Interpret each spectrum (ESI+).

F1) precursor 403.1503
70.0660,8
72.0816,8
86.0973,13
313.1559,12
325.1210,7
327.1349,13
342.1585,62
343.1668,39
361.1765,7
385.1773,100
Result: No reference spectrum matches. No confident formula. Small ions: 86.0973 C5H12N+, 72.0816 C4H10N+, 70.0660 C4H8N+. Retention time: 534 s.

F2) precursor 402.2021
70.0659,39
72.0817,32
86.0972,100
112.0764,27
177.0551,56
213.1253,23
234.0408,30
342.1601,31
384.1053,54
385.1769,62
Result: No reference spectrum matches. Ranked ion formulas (unconfirmed): C21H28N3O5+, score 0.88. If C21H28N3O5+: fragments: 385.1769 C21H25N2O5+, 234.0408 C11H8NO5+, 213.1253 C10H17N2O3+, 177.0551 C10H9O3+, 112.0764 C6H10NO+, 86.0972 C5H12N+, 72.0817 C4H10N+, 70.0659 C4H8N+. Neutral losses: NH3 to 385.1769. Retention time: 534 s.

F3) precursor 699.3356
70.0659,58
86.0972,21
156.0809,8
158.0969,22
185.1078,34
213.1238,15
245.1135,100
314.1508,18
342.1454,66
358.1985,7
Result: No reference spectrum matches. No confident formula. Small ions: 158.0969 C11H12N+, 156.0809 C11H10N+, 86.0972 C5H12N+, 70.0659 C4H8N+. Possible markers: 86.0972 (leucine or isoleucine immonium), 70.0659 (proline immonium). Retention time: 530 s.

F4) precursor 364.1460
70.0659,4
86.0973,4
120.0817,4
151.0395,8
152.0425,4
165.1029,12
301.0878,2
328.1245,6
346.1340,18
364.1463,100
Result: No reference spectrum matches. No confident formula. Small ions: 165.1029 C9H13N2O+, 120.0817 C8H10N+, 86.0973 C5H12N+, 70.0659 C4H8N+. Possible markers: 120.0817 (phenylalanine immonium), 86.0973 (leucine or isoleucine immonium), 70.0659 (proline immonium). Retention time: 531 s.

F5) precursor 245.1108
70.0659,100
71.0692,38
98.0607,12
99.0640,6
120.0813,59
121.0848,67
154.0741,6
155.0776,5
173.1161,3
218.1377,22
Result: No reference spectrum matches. No confident formula. Small ions: 120.0813 C8H10N+, 70.0659 C4H8N+. Possible markers: 120.0813 (phenylalanine immonium), 70.0659 (proline immonium). Retention time: 532 s.

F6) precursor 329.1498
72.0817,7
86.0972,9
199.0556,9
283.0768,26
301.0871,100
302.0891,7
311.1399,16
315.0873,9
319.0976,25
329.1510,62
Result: Tentative composition C18H21N2O4+. This ion alone may not settle the call. Much of the strong signal is not assigned to this ion. Retention time: 529 s.

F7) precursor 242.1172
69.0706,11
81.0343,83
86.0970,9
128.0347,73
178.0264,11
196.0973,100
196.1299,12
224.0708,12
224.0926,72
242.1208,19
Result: Tentative composition C15H16NO2+. Retention time: 526 s.

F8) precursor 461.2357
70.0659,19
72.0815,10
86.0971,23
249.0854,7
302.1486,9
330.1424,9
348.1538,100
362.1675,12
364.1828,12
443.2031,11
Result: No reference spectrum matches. No confident formula. Small ions: 86.0971 C5H12N+, 72.0815 C4H10N+, 70.0659 C4H8N+. Possible markers: 86.0971 (leucine or isoleucine immonium), 70.0659 (proline immonium). Retention time: 520 s.

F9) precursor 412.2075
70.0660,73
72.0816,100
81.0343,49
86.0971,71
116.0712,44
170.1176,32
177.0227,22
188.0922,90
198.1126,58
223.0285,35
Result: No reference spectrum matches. Ranked ion formulas (unconfirmed): C19H30N3O7+, score 0.27. Small ions: 116.0712 C5H10NO2+, 86.0971 C5H12N+, 81.0343 C5H5O+, 72.0816 C4H10N+, 70.0660 C4H8N+. Possible markers: 86.0971 (leucine or isoleucine immonium), 70.0660 (proline immonium). Retention time: 529 s.

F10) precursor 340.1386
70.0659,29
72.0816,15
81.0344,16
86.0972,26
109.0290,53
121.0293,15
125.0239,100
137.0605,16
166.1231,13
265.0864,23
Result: C19H19N2O4+; most likely C19H18N2O4 as [M+H]+. No structure assigned. What was isolated is the M+1 isotope of that ion. Confidence 0.75. Retention time: 535 s.

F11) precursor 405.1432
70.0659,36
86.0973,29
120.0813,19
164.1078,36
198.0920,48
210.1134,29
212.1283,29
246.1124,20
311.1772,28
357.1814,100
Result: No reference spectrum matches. No confident formula. Small ions: 164.1078 C10H14NO+, 120.0813 C8H10N+, 86.0973 C5H12N+, 70.0659 C4H8N+. Possible markers: 120.0813 (phenylalanine immonium), 86.0973 (leucine or isoleucine immonium), 70.0659 (proline immonium). Retention time: 527 s.

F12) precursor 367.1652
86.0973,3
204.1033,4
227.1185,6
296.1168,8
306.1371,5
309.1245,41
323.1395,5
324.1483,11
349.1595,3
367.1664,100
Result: C21H23N2O4+; most likely C21H22N2O4 as [M+H]+. No structure assigned. Confidence 0.87. Retention time: 533 s.
Fragment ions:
86.0973 C5H12N+
204.1033 C12H14NO2+
227.1185 C14H15N2O+
296.1168 C17H16N2O3+•
306.1371 C19H18N2O2+•
309.1245 C18H17N2O3+ loss of C3H6O
323.1395 C19H19N2O3+ loss of C2H4O
324.1483 C19H20N2O3+•
367.1664 C21H23N2O4+ (precursor)

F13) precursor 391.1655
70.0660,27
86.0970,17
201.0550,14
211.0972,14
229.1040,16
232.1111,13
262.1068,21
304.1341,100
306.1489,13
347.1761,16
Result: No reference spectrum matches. No confident formula. Small ions: 86.0970 C5H12N+, 70.0660 C4H8N+. Possible markers: 86.0970 (leucine or isoleucine immonium), 70.0660 (proline immonium). Retention time: 526 s.

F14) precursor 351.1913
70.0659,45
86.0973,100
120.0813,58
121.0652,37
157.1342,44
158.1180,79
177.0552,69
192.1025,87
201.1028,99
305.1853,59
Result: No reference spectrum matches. Ranked ion formulas (unconfirmed): C18H27N2O5+, score 0.90. If right, neutral C18H26N2O5, [M+H]+. If C18H27N2O5+: main product ions: 201.1028 C12H13N2O+, 192.1025 C11H14NO2+, 177.0552 C10H9O3+, 158.1180 C8H16NO2+, 157.1342 C8H17N2O+, 121.0652 C8H9O+, 120.0813 C8H10N+, 86.0973 C5H12N+, 70.0659 C4H8N+. Retention time: 522 s.

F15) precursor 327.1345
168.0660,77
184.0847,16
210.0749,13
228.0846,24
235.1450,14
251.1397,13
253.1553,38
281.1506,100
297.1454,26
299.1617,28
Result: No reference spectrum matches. No confident formula. Small ions: 168.0660 C8H10NO3+. Retention time: 525 s.

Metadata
Source given for the study: cereal vinegar sediment (food)
MS platform: Q Exactive HF-X
This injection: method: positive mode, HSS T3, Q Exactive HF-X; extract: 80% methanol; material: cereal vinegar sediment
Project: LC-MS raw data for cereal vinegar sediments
